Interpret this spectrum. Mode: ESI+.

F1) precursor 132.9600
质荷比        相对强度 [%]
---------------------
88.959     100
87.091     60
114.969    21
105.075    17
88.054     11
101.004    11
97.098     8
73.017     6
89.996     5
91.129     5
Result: Likely inorganic or metal-containing ion. This scan alone may not settle the call. Estimated probability 0.78. Elutes at 5.4 min.

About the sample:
Species: Homo sapiens
Mass spectrometer: LTQ Orbitrap Velos (Thermo Scientific)
Material: maternal plasma
Title: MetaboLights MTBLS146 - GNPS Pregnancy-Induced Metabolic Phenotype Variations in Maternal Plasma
